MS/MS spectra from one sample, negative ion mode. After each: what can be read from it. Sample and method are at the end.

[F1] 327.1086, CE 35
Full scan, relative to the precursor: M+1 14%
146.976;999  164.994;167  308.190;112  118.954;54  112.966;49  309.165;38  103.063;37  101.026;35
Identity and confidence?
Ion formula probably C15H19O8-. A better scan would help confirm this. Some main peaks are unassigned, so the spectrum may be mixed. RT 2352 s.

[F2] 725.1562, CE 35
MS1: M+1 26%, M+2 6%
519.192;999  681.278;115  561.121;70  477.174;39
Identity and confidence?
Formula candidates: C25H34N4O19P- (71% of fragment height). RT 2348 s.

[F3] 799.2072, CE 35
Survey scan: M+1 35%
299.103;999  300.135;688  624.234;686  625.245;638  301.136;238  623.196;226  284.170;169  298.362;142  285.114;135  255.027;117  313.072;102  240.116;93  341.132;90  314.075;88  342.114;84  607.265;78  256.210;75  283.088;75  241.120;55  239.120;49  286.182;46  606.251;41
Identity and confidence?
Ion formula probably C38H39O19-. A better scan would help confirm this. (p = 0.79). RT 2347 s.
Fragment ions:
- 285.114 C17H17O4-
- 300.135 C18H20O4-•
- 313.072 C17H13O6-
- 341.132 C27H17-

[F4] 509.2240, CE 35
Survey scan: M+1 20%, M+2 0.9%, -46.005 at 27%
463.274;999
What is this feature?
Ion formula probably C22H37O13-. A better scan would help confirm this. Some main peaks are unassigned, so the spectrum may be mixed. RT 2346 s.

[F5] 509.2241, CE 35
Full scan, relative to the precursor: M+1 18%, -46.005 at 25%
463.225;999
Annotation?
Ion formula probably C22H37O13-. A better scan would help confirm this. RT 2345 s.

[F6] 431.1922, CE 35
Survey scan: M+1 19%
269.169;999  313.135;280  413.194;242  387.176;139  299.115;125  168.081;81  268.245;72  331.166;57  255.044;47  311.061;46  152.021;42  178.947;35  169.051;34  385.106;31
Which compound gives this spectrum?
Ion formula probably C20H31O10-. A better scan would help confirm this. Some main peaks are unassigned, so the spectrum may be mixed. RT 2345 s.

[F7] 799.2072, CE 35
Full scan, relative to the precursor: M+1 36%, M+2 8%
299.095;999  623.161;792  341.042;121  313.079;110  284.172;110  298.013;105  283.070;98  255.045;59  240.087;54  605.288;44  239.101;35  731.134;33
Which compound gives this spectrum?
Ion formula probably C38H39O19-. A better scan would help confirm this. RT 2343 s.

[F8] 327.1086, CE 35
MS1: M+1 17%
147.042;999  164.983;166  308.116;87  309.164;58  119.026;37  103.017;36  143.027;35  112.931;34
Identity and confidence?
Ion formula probably C15H19O8-. Some main peaks are unassigned, so the spectrum may be mixed. RT 2351 s.

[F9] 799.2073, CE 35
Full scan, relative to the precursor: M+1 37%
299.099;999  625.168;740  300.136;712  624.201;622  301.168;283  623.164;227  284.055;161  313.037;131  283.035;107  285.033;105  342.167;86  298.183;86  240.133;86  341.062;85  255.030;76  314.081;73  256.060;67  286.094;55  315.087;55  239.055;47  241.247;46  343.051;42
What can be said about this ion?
Tentatively isoscoparin 2''-[6-(E)-feruloylglucoside], COc1cc(C=CC(=O)OCC2OC(OC3C(c4c(O)cc5oc(-c6ccc(O)c(OC)c6)cc(=O)c5c4O)OC(CO)C(O)C3O)C(O)C(O)C2O)ccc1O or a related isomer (C38H40O19, [M-H]-). A better scan would help confirm this. (p = 0.53). RT 2345 s.
Candidates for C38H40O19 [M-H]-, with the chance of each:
- isoscoparin 2''-[6-(E)-feruloylglucoside], COc1cc(C=CC(=O)OCC2OC(OC3C(c4c(O)cc5oc(-c6ccc(O)c(OC)c6)cc(=O)c5c4O)OC(CO)C(O)C3O)C(O)C(O)C2O)ccc1O 0.09
- COc1cc(C=CC(=O)OCC2OC(Oc3c(-c4ccc(O)c(OC)c4)oc4cc(O)cc(O)c4c3=O)C(OC3OC(C)C(O)C(O)C3O)C(O)C2O)ccc1O 0.08
- CCC1OC(Oc2c(-c3ccc(O)c(O)c3)oc3cc(O)cc(O)c3c2=O)C(OC2OC(COC(=O)C=Cc3ccc(O)c(OC)c3)C(O)C(O)C2O)C(O)C1O 0.06
- COc1cc(C=CC(=O)OCC2OC(OC3C(Oc4c(-c5ccc(O)c(O)c5)oc5cc(C)cc(O)c5c4=O)OC(CO)C(O)C3O)C(O)C(O)C2O)ccc1O 0.04
- Isorhamnetin 3-(3'''-ferulylrobinobioside), COc1cc(C=CC(=O)OC2C(O)C(C)OC(OCC3OC(Oc4c(-c5ccc(O)c(OC)c5)oc5cc(O)cc(O)c5c4=O)C(O)C(O)C3O)C2O)ccc1O 0.03
- not listed 0.70
Fragment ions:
- 239.055 C11H11O6-
- 284.055 C12H12O8-•
- 299.099 C10H19O10-
- 300.136 C18H20O4-•
- 313.037 C16H9O7-
- 315.087 C17H15O6-
- 343.051 C10H15O13-
- 623.164 C28H31O16-
- 624.201 C36H32O10-•

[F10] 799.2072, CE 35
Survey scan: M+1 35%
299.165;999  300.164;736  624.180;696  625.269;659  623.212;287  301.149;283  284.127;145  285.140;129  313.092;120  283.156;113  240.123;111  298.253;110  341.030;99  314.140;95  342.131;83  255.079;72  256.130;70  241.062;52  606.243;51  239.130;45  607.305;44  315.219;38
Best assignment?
Ion formula probably C38H39O19-. A better scan would help confirm this. RT 2349 s.

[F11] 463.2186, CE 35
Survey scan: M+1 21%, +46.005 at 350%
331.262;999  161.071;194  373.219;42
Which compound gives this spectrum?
Ion formula probably C21H35O11-. Another ion of the same compound would help confirm this. Some main peaks are unassigned, so the spectrum may be mixed. RT 2349 s.

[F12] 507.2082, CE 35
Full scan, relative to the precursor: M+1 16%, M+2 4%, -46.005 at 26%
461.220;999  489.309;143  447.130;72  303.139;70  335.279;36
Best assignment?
Ion formula probably C22H35O13-. A better scan would help confirm this. Some main peaks are unassigned, so the spectrum may be mixed. RT 2349 s.

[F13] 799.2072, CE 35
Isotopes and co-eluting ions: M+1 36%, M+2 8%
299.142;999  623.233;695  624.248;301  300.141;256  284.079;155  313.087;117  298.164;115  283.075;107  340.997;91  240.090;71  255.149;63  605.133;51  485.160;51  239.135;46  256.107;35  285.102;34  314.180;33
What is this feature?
Ion formula probably C38H39O19-. A better scan would help confirm this. RT 2343 s.

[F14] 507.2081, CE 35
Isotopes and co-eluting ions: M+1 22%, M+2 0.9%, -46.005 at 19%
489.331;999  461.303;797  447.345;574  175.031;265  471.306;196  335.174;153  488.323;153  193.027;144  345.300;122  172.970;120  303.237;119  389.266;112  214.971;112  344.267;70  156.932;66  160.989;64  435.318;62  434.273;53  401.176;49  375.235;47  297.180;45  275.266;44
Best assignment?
Ion formula probably C22H35O13-. A better scan would help confirm this. Some main peaks are unassigned, so the spectrum may be mixed. RT 2352 s.

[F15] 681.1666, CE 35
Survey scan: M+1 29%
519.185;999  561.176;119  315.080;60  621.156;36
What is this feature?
Ion formula probably C30H33O18-. A better scan would help confirm this. (p = 0.76). RT 2352 s.
Fragment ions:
- 519.185 C26H31O11-

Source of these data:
Listed for the study as a whole: Petroselinum crispum, blank sample
MS platform: LTQ-FT (Thermo Fisher Scientific)
Run details: cultivar: Paramount; tissue: shoot; treatment: greenhouse grown; organism: Petroselinum crispum
Dataset: LC-MS analysis of parsley
